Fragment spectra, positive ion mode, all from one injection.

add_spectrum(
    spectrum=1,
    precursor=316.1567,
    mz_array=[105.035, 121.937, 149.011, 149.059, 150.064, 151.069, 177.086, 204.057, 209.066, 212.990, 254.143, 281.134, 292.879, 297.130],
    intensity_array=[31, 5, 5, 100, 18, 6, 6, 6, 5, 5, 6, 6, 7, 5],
    annotation=["C7H5O+", "", "", "C9H9O2+", "", "", "", "", "", "", "", "", "", ""]
)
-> Ion formula probably C18H22NO4+. This scan alone may not settle the call. Eluted at 97 s.

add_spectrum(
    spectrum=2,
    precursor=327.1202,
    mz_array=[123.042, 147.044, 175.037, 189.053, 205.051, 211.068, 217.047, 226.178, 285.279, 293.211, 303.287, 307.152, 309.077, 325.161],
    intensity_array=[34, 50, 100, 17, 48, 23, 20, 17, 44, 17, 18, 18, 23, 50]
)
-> Ion formula probably C19H19O5+. This scan alone may not settle the call. Eluted at 155 s.

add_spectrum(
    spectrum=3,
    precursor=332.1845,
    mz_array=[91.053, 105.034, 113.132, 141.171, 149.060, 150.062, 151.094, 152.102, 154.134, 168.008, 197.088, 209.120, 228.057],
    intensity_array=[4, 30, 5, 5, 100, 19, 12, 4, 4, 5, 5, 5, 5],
    annotation=["", "C7H5O+", "C8H17+", "", "C9H9O2+", "", "", "", "", "", "", "", ""]
)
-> Ion formula probably C19H26NO4+. This scan alone may not settle the call. Eluted at 421 s.

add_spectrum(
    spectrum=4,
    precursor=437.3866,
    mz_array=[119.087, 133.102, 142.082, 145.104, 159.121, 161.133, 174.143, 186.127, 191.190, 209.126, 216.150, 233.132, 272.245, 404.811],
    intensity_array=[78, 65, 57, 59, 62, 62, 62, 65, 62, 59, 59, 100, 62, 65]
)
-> Ion formula probably C28H50N2Na+. Eluted at 487 s.

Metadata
Organism: Homo sapiens
MS platform: maXis
This injection: material: skin swab
Dataset: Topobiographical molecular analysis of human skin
